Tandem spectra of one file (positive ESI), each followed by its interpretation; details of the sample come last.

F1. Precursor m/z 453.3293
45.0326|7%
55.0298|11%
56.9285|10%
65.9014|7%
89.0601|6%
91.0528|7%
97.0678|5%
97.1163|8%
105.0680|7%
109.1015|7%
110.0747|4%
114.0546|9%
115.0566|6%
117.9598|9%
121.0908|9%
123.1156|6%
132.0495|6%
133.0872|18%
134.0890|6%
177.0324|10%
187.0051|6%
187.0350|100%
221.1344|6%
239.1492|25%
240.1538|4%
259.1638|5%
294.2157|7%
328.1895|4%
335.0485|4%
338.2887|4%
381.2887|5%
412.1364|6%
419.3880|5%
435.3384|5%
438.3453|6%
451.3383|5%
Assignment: Ion formula probably C23H50O6P+. A better scan would help confirm this. Retention 1610 s.
Assigned peaks: 187.0350 C4H12O6P+; 123.1156 C9H15+; 109.1015 C8H13+; 91.0528 C7H7+; 45.0326 C2H5O+
Structure candidates for C23H49O6P [M+H]+, most likely first: 2-ethoxyethyl nonadecoxy hydrogen phosphate, CCCCCCCCCCCCCCCCCCCOOP(=O)(O)OCCOCC: 6%; 2-(2-nonadecoxyethoxy)ethyl dihydrogen phosphate, CCCCCCCCCCCCCCCCCCCOCCOCCOP(=O)(O)O: 4%; none of these: 90%

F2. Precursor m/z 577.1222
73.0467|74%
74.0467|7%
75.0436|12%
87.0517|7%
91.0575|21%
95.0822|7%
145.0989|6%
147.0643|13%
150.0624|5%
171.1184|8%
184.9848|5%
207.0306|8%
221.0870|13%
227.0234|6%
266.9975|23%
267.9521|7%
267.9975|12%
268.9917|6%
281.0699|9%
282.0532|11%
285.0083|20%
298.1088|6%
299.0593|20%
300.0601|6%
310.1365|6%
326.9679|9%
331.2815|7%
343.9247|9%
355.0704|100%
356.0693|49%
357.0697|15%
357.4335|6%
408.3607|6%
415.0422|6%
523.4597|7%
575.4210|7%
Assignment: Likely siloxane background ion. Retention 1611 s.

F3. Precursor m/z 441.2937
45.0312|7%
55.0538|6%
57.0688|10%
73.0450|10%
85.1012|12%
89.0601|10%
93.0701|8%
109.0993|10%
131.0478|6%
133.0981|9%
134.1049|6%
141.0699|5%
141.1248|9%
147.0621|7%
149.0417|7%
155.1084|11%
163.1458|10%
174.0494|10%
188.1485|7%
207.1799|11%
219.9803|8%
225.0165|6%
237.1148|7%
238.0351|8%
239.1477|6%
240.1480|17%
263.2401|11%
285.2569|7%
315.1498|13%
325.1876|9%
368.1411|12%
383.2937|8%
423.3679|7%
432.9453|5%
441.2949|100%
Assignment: Ion formula probably C26H42NaO4+. A better scan would help confirm this. Retention 1612 s.

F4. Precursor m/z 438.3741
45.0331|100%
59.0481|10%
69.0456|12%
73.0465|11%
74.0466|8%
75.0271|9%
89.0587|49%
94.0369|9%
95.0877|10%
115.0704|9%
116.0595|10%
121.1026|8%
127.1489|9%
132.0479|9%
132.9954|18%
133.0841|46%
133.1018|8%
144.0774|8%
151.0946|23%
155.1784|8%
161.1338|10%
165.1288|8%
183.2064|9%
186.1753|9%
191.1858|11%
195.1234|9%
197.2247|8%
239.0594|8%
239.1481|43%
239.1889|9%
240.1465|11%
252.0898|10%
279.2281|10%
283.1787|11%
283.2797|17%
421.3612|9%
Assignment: Ion formula probably C23H52NO6+. A better scan would help confirm this. Retention 1615 s.
Assigned peaks: 239.1481 C10H23O6+ (C13H29N lost); 197.2247 C14H29+; 195.1234 C8H19O5+; 155.1784 C11H23+; 133.1018 C10H13+; 127.1489 C9H19+; 59.0481 C3H7O+; 45.0331 C2H5O+
Structure candidates for C23H48O6 [M+NH4]+, most likely first: 2-[2-[2-[2-(2-tridecoxyethoxy)ethoxy]ethoxy]ethoxy]ethanol, CCCCCCCCCCCCCOCCOCCOCCOCCOCCO: 24%; CCCCCCCCCC(CCC)OCCOCCOCCOCCOCCO: 3%; none of these: 73%

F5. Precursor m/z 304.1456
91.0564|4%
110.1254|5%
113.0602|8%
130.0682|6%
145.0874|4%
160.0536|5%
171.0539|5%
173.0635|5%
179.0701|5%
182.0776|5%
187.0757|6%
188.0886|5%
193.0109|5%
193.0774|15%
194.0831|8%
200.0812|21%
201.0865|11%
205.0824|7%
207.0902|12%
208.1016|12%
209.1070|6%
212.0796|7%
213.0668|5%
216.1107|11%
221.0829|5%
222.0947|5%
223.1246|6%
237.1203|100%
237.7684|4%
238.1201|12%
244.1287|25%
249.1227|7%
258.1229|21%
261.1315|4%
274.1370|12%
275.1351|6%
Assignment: Precursor loses CH2O to 274.1370. Retention 1618 s.

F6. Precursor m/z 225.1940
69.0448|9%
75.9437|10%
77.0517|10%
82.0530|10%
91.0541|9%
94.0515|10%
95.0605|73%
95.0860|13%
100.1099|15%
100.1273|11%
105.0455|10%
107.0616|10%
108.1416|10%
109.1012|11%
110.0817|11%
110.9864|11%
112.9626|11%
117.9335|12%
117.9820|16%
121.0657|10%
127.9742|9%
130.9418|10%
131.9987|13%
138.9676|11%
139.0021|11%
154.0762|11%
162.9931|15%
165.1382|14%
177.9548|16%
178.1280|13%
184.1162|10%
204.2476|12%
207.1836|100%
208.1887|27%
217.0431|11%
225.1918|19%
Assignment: Ion formula C13H25N2O+; adduct and structure open. A better scan would help confirm this. Retention 1620 s.

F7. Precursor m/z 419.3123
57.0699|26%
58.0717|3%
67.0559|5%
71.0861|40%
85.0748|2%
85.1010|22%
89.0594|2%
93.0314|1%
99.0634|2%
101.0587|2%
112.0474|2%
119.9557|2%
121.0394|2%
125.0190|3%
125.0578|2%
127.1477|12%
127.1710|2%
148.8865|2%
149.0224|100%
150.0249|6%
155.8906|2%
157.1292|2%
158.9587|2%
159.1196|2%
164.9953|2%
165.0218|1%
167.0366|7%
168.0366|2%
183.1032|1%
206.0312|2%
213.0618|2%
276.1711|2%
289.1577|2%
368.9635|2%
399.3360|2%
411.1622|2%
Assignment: By mass alone: 127.1477 C9H19+, 85.1010 C6H13+, 71.0861 C5H11+, 57.0699 C4H9+. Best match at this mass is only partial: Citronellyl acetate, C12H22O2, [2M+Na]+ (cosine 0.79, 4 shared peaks). Retention 1630 s.

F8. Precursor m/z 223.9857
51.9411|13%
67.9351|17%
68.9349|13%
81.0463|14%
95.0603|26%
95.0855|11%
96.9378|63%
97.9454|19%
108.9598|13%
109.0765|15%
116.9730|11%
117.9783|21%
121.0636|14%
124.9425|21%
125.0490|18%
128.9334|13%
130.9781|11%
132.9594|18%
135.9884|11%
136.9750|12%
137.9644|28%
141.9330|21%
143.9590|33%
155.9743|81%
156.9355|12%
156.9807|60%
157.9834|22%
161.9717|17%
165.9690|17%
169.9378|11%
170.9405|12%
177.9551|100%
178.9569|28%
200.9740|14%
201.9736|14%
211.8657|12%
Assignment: Likely inorganic or metal-containing ion. A better scan would help confirm this. Retention 1633 s.

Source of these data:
MS platform: Bruker Daltonics maXis series
Sample metadata: run type: pooled QC; method: diluted 1:10 injection, positive mode
Dataset: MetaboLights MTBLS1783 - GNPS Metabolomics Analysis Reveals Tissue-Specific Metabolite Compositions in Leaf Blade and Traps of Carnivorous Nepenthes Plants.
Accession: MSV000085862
